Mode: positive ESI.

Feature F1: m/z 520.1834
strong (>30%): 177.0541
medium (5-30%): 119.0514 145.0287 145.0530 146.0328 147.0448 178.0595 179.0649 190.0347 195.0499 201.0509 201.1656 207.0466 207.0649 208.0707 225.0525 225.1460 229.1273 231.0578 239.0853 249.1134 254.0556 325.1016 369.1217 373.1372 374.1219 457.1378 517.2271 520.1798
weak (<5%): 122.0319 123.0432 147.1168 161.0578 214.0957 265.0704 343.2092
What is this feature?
Ion formula probably C25H30NO11+. This scan alone may not settle the call. Retention time: 132 s.
Peak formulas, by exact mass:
123.0432 C7H7O2+
145.0287 C9H5O2+
147.0448 C9H7O2+
147.1168 C11H15+
177.0541 C10H9O3+
190.0347 C6H8NO6+
195.0499 C6H11O7+
207.0649 C11H11O4+
225.0525 C14H9O3+
225.1460 C13H21O3+
239.0853 C19H11+
249.1134 C14H17O4+
265.0704 C13H13O6+
374.1219 C19H20NO7+
520.1798 C25H30NO11+ (precursor)

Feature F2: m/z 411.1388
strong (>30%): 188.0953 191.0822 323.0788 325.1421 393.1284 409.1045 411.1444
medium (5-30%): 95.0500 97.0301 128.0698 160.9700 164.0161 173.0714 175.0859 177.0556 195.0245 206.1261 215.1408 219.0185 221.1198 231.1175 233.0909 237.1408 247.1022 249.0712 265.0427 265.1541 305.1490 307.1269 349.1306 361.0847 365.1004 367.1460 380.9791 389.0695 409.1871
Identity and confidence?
Precursor loses H2O to 393.1284. Small ions: 95.0500 C6H7O+. Retention time: 137 s.

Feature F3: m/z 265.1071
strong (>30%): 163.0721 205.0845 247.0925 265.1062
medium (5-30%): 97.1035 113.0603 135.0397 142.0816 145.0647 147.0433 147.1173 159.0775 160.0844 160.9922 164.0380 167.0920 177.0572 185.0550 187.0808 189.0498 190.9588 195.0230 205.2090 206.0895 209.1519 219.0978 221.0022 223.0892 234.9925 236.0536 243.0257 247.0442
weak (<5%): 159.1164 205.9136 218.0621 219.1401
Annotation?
The ion is C14H17O5+. Retention time: 143 s.

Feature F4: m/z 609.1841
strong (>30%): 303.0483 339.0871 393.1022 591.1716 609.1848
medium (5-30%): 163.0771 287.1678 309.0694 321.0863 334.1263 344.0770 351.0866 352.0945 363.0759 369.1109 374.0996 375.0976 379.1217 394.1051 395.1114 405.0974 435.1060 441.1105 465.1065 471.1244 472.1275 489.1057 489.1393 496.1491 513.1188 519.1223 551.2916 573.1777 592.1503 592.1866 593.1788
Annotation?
Ion formula probably C28H33O15+. Class: Flavonoids. Retention time: 147 s.
Peak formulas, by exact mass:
303.0483 C15H11O7+
339.0871 C19H15O6+
351.0866 C20H15O6+
363.0759 C10H19O14+
379.1217 C15H23O11+
393.1022 C15H21O12+
395.1114 C22H19O7+
471.1244 C24H23O10+
489.1057 C23H21O12+
489.1393 C24H25O11+
513.1188 C22H25O14+ (loss of C6H8O)
591.1716 C28H31O14+ (loss of H2O)
609.1848 C28H33O15+ (precursor)

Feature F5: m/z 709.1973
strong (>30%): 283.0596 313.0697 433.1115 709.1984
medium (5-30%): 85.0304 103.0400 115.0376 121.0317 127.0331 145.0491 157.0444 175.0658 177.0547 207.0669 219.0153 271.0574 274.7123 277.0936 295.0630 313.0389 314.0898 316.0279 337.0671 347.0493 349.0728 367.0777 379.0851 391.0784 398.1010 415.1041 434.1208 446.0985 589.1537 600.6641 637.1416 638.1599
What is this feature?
Ion formula probably C32H37O18+. Retention time: 157 s.
Peak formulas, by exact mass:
103.0400 C4H7O3+
115.0376 C5H7O3+
145.0491 C6H9O4+
177.0547 C10H9O3+
271.0574 C15H11O5+
277.0936 C11H17O8+
283.0596 C16H11O5+
295.0630 C10H15O10+
313.0389 C9H13O12+
313.0697 C17H13O6+
379.0851 C14H19O12+
391.0784 C22H15O7+
433.1115 C21H21O10+
589.1537 C28H29O14+
637.1416 C28H29O17+ (loss of C4H8O)
709.1984 C32H37O18+ (precursor)

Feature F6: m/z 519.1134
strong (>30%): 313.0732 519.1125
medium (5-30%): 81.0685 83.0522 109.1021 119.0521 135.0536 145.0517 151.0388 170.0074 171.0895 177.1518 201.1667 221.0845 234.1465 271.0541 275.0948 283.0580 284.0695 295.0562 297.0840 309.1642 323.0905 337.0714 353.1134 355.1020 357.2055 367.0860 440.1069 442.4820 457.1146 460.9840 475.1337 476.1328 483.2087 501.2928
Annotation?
Ion formula probably C24H23O13+. Retention time: 161 s.

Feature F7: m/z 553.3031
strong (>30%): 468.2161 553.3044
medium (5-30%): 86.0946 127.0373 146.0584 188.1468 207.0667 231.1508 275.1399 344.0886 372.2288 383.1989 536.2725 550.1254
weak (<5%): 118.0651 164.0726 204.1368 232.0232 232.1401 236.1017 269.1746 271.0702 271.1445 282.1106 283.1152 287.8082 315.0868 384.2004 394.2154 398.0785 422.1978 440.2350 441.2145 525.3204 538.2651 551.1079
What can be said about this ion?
Likely formula C30H40N4O6 ([M+H]+, ion C30H41N4O6+). This scan alone may not settle the call. Retention time: 167 s.
Peak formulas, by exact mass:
118.0651 C8H8N+
204.1368 C13H18NO+
231.1508 C14H19N2O+
232.0232 C11H6NO5+
236.1017 C11H14N3O3+
271.0702 C14H11N2O4+
271.1445 C16H19N2O2+
275.1399 C15H19N2O3+
282.1106 C17H16NO3+
315.0868 C17H15O6+
344.0886 C16H14N3O6+
440.2350 C28H30N3O2+
536.2725 C30H38N3O6+ (loss of NH3)
553.3044 C30H41N4O6+ (precursor)

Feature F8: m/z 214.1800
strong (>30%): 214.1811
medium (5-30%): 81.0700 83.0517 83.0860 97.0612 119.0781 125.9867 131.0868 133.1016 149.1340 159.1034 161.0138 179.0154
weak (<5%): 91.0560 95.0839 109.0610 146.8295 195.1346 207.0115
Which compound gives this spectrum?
The ion is C12H24NO2+. Retention time: 168 s.

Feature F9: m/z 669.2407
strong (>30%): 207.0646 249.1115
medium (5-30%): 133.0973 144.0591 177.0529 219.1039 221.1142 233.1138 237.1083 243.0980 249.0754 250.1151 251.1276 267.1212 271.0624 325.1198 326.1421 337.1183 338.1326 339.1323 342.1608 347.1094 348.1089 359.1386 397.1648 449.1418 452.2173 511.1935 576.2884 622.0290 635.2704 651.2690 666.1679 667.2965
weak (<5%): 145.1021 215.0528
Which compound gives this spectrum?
Ion formula probably C31H41O16+. Retention time: 173 s.
Peak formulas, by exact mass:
145.1021 C11H13+
177.0529 C10H9O3+
207.0646 C11H11O4+
215.0528 C9H11O6+
249.0754 C13H13O5+
249.1115 C14H17O4+
251.1276 C14H19O4+
267.1212 C14H19O5+
325.1198 C23H17O2+
347.1094 C18H19O7+
397.1648 C23H25O6+
449.1418 C22H25O10+
511.1935 C28H31O9+

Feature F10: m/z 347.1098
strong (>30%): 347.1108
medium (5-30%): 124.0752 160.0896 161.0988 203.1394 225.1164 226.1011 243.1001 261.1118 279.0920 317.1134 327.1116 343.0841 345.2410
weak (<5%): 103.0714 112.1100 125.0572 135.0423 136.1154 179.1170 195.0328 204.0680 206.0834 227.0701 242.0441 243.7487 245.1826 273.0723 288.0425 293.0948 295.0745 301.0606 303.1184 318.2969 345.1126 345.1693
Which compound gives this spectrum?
The ion is C16H20NaO7+. This ion alone may not settle the call. Retention time: 174 s.

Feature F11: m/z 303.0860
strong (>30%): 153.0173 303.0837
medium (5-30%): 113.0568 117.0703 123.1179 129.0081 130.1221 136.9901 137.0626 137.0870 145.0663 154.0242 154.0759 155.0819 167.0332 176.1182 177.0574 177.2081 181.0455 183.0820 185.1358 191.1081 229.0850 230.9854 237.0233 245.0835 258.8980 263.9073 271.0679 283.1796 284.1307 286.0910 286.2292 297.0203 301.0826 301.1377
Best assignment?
Ion formula probably C16H15O6+. May be an in-source fragment. Retention time: 176 s.

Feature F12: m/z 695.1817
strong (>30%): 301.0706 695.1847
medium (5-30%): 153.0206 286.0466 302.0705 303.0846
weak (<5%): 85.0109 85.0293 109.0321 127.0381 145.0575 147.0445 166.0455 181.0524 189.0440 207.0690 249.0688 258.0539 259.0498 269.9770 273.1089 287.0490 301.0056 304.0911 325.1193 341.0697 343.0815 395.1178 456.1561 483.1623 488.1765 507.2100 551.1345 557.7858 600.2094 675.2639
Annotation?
Likely formula C31H34O18 ([M+H]+, ion C31H35O18+). Class: Flavonoids. Retention time: 196 s.
Peak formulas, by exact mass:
301.0706 C16H13O6+
303.0846 C16H15O6+
695.1847 C31H35O18+ (precursor)

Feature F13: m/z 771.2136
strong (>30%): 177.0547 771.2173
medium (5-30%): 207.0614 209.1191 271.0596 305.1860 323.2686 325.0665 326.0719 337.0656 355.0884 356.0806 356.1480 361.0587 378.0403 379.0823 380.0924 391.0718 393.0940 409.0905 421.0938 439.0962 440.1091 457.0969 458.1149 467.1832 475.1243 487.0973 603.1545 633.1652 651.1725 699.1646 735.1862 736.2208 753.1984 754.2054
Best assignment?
Ion formula probably C37H39O18+. Retention time: 197 s.
Peak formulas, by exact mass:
177.0547 C10H9O3+
271.0596 C15H11O5+
355.0884 C12H19O12+
361.0587 C10H17O14+
379.0823 C21H15O7+
393.0940 C22H17O7+
409.0905 C22H17O8+
439.0962 C12H23O17+
457.0969 C19H21O13+
467.1832 C30H27O5+
487.0973 C27H19O9+
603.1545 C25H31O17+
633.1652 C26H33O18+
651.1725 C33H31O14+
699.1646 C37H31O14+ (loss of H8O4)
735.1862 C37H35O16+ (loss of 2 H2O)
753.1984 C37H37O17+ (loss of H2O)
771.2173 C37H39O18+ (precursor)

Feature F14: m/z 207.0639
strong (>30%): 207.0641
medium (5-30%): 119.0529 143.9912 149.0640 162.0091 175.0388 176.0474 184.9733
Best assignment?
The ion is C11H11O4+. This scan alone may not settle the call. Retention time: 199 s.

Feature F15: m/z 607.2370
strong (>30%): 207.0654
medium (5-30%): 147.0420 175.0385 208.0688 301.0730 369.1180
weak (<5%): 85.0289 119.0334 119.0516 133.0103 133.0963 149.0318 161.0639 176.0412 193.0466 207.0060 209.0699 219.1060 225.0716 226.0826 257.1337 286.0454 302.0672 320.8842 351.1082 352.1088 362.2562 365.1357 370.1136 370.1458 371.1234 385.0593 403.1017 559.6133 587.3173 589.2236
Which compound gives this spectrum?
Likely formula C30H38O13 ([M+H]+, ion C30H39O13+). Retention time: 200 s.
Peak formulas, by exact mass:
175.0385 C10H7O3+
207.0654 C11H11O4+
369.1180 C17H21O9+

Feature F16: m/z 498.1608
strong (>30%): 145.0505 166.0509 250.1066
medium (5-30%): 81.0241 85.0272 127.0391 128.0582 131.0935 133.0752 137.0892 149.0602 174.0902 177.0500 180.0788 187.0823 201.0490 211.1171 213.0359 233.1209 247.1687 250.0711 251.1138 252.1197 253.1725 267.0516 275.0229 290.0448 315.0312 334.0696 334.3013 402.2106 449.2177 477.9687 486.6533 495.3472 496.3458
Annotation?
Ion formula probably C22H28NO12+. Retention time: 204 s.
Peak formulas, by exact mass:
85.0272 C4H5O2+
127.0391 C6H7O3+
145.0505 C6H9O4+
149.0602 C9H9O2+
166.0509 C8H8NO3+
174.0902 C11H12NO+
180.0788 C13H10N+
211.1171 C8H19O6+
247.1687 C16H23O2+
250.0711 C12H12NO5+
250.1066 C13H16NO4+
251.1138 C10H19O7+
275.0229 C6H11O12+
315.0312 C12H11O10+
334.0696 C19H12NO5+

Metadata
Organism or sample type: Citrus sinensis
Acquired on: maXis 4G
Preparation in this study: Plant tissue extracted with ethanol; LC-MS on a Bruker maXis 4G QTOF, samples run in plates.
Material: Leaf
Genotype: rootstock: 897 (Cleo x Flying Dragon Trifoliate)
Strain: Ruby Red
Hlb disease rating: 1
Health: Unclassified
Project: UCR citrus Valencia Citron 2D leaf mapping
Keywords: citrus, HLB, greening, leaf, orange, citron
